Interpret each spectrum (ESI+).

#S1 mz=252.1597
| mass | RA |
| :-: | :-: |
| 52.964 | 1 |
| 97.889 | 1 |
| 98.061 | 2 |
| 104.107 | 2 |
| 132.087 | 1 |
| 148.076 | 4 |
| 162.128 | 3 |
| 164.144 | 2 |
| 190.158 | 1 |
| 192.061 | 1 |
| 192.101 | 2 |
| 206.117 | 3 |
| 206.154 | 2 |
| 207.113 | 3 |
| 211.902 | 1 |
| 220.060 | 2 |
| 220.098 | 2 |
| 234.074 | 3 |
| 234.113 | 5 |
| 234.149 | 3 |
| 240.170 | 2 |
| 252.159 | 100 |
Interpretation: Mass differences fit H2O to 234.149. Peaks explained: 234.149 C14H20NO2+, 148.076 C9H10NO+. Tentative composition C14H22NO3+. Retention time: 1.1 min.

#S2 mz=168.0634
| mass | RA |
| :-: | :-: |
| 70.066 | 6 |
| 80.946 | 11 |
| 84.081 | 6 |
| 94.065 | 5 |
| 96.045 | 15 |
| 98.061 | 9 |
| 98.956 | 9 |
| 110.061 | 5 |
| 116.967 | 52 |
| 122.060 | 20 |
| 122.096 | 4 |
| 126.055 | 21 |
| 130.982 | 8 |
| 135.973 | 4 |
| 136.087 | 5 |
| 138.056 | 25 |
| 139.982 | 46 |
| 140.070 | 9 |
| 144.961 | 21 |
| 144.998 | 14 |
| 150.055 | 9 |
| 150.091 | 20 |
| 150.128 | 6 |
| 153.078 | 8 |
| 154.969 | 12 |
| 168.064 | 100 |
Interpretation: Low-mass fragments fit 98.061 C5H8NO+, 96.045 C5H6NO+, 70.066 C4H8N+. Retention time: 1.0 min.

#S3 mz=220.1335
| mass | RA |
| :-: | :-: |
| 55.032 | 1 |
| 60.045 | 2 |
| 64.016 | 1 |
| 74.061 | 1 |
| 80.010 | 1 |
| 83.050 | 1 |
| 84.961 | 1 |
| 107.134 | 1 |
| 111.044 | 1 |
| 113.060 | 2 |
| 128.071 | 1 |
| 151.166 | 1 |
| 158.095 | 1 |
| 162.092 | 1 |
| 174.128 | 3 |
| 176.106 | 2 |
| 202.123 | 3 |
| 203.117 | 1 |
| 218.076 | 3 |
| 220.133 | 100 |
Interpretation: Mass differences fit H2O to 202.123, CH2O2 to 174.128. Peaks explained: 202.123 C13H16NO+, 174.128 C12H16N+, 113.060 C6H9O2+. C13H18NO2+; most likely C13H17NO2 as [M+H]+. No structure assigned. Confidence 0.75. Retention time: 1.0 min.
Structure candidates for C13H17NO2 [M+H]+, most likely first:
15% Pethidinic acid, CN1CCC(C(=O)O)(c2ccccc2)CC1
85% not listed

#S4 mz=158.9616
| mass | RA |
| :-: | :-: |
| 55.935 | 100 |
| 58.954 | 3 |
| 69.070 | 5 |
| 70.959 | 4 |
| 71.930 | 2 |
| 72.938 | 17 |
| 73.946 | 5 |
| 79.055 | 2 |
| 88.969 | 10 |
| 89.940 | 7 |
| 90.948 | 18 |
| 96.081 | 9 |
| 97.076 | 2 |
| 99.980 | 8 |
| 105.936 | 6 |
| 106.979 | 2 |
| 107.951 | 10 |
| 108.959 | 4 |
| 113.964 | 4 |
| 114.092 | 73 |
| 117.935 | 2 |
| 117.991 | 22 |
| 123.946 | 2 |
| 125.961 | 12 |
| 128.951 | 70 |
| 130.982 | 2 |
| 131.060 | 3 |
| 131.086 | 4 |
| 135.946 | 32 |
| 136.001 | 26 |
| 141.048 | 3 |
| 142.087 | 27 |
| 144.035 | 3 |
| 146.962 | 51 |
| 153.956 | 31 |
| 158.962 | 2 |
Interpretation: Likely inorganic or metal-containing ion. Confidence 0.80. Retention time: 1.1 min.

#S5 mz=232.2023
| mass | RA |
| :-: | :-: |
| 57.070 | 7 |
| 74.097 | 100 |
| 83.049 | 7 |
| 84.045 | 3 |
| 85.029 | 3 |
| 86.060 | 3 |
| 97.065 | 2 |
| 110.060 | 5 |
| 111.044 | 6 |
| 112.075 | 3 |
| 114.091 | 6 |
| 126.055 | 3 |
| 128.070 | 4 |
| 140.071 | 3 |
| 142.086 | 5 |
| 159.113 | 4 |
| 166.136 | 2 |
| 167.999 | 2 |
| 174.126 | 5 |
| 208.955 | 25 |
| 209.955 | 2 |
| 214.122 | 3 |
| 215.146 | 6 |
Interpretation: Tentative composition C11H26N3O2+. Another ion of the same compound would help confirm this. Confidence 0.58. Retention time: 1.1 min.

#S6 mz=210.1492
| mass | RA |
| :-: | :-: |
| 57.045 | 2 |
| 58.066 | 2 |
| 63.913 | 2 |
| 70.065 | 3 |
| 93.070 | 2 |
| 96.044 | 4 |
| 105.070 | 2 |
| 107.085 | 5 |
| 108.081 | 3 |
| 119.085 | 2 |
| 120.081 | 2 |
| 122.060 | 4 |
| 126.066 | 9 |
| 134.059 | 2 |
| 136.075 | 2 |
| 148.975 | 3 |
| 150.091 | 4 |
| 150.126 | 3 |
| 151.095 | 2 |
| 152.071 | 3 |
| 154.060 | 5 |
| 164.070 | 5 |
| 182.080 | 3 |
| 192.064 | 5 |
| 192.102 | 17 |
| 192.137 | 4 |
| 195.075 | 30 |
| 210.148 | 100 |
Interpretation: Fragment formulas: 152.071 C8H10NO2+, 122.060 C7H8NO+, 108.081 C7H10N+, 107.085 C8H11+, 96.044 C5H6NO+, 70.065 C4H8N+. Tentative composition C12H20NO2+. Retention time: 1.1 min.

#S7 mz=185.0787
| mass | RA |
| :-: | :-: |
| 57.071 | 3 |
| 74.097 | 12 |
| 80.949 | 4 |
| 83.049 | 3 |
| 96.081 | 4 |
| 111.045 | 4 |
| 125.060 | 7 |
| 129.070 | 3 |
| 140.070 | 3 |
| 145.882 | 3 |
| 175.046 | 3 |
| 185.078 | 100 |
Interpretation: Low-mass fragments fit 111.045 C6H7O2+, 57.071 C4H9+. Retention time: 1.1 min.

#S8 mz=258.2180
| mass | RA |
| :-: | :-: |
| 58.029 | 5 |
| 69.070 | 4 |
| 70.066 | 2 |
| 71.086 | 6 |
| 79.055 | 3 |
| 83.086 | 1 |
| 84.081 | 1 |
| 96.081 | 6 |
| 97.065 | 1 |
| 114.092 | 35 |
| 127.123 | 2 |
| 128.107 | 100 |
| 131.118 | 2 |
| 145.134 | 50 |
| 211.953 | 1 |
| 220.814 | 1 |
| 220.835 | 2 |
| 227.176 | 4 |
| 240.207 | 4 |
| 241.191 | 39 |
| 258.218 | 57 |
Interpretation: Mass differences fit NH3 to 241.191. Fragments: 241.191 C13H25N2O2+, 145.134 C7H17N2O+, 128.107 C7H14NO+, 114.092 C6H12NO+. [M+H]+ of C13H27N3O2; best candidate, uncertain: 6-amino-N-[6-(methylamino)-6-oxohexyl]hexanamide, CNC(=O)CCCCCNC(=O)CCCCCN. Confidence 0.57. Retention time: 1.0 min.
Structure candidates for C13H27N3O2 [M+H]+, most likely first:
57% 6-amino-N-[6-(methylamino)-6-oxohexyl]hexanamide, CNC(=O)CCCCCNC(=O)CCCCCN
43% not listed

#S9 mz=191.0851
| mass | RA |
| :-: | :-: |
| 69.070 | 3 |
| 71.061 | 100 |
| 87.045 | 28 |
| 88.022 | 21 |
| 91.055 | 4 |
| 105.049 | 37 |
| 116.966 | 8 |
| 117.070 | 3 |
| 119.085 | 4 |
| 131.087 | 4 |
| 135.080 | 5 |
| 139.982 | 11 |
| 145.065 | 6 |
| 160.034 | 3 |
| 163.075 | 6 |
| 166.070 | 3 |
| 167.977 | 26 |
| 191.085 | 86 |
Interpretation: Main product ions: 105.049 C3H9N2S+, 71.061 C3H7N2+. C7H15N2O2S+; most likely C7H14N2O2S as [M+H]+. No structure assigned. Confidence 0.76. Retention time: 1.1 min.

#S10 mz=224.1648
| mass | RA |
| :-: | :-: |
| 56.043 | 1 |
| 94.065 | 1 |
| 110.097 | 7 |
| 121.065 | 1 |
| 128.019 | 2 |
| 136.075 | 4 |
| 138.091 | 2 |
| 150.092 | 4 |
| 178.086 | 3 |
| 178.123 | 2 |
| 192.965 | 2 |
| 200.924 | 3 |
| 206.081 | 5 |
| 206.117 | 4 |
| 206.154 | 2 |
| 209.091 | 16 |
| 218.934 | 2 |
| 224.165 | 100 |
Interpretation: Mass differences fit C2H6O to 178.123. Tentative composition C13H22NO2+. This scan alone may not settle the call. Retention time: 1.2 min.

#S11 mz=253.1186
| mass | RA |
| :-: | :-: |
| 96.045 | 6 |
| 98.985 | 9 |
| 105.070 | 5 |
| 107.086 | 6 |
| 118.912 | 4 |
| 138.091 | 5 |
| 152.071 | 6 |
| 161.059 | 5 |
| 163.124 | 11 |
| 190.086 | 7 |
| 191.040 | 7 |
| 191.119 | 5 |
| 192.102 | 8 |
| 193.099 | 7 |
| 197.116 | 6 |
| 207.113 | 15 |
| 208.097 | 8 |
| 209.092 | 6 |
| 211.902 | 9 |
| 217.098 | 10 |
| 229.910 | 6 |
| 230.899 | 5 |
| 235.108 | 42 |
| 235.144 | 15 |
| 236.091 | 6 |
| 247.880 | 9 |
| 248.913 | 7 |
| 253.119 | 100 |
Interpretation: Mass differences fit H2O to 235.108, 2 H2O to 217.098, CH3NO to 208.097, CH2O2 to 207.113. Peaks explained: 235.108 C12H15N2O3+, 207.113 C11H15N2O2+. C12H17N2O4+; most likely C12H16N2O4 as [M+H]+. No structure assigned. Confidence 0.74. Retention time: 1.1 min.

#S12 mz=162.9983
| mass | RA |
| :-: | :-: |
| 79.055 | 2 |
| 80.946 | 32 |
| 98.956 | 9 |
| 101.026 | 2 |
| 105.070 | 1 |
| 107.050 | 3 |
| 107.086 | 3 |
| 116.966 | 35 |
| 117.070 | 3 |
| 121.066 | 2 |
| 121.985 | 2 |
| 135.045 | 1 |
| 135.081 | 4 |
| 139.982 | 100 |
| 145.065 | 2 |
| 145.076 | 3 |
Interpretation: Likely inorganic or metal-containing ion. Confidence 0.80. Retention time: 1.1 min.

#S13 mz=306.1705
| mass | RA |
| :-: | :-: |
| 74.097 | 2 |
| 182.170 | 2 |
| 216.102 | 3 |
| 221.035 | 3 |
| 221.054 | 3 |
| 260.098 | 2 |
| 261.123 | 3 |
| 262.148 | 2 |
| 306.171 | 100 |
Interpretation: The ion is C17H24NO4+. This scan alone may not settle the call. Retention time: 1.2 min.

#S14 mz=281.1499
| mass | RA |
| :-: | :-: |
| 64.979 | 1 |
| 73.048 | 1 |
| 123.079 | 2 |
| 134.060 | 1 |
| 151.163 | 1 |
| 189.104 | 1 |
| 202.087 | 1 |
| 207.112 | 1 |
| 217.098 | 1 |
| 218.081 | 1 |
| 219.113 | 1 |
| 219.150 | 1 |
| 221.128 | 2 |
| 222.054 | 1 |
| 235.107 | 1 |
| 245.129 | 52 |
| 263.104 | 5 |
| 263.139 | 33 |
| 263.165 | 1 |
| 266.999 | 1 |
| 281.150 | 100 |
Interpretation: Mass differences fit 2 H2O to 245.129. The ion is C14H21N2O4+. This scan alone may not settle the call. Confidence 0.93. Retention time: 1.1 min.

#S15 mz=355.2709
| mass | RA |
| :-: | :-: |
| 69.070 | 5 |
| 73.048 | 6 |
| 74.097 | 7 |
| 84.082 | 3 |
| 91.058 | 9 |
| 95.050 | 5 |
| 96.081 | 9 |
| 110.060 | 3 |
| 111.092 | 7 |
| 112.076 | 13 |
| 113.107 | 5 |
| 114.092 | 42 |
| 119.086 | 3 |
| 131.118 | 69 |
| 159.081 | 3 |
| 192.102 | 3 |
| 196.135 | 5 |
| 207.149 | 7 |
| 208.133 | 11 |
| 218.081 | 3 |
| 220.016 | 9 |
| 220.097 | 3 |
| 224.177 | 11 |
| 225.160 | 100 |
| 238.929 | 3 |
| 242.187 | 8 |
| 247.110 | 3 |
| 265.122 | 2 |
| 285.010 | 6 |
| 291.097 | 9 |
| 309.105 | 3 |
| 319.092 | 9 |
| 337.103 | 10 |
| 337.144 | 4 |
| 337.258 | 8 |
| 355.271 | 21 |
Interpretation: Main product ions: 225.160 C12H21N2O2+, 131.118 C6H15N2O+, 114.092 C6H12NO+. C18H35N4O3+; most likely C18H34N4O3 as [M+H]+. No structure assigned. Confidence 0.86. Retention time: 1.1 min.

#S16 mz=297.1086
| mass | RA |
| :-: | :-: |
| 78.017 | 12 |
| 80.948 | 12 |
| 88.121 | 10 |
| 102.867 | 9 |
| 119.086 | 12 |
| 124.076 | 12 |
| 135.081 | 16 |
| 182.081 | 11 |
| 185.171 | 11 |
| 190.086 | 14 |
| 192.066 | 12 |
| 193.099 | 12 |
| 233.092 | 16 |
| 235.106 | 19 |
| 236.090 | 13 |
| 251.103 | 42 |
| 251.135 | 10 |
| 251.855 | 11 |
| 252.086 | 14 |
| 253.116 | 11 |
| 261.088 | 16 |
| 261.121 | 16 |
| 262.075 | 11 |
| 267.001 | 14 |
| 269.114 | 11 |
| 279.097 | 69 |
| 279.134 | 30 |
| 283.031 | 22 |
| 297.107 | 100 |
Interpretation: Mass differences fit CO to 269.114, 2 H2O to 261.088, CH2O2 to 251.103. Assigned ions: 261.088 C13H13N2O4+, 251.103 C12H15N2O4+, 233.092 C12H13N2O3+, 135.081 C9H11O+. C13H17N2O6+; most likely C13H16N2O6 as [M+H]+. No structure assigned. Retention time: 1.0 min.

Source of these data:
Source given for the study: environmental samples
Mass spectrometer: Q Exactive HF
Preparation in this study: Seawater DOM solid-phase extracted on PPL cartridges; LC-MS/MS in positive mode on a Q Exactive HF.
Extract: PPL solid-phase extraction
Method: LC-MS/MS positive mode, Q Exactive HF
Material: seawater dissolved organic matter
Setting: incubation experiment E2
Dataset: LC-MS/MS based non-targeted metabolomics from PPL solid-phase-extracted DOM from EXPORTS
Tags: DOM, LC-MS/MS
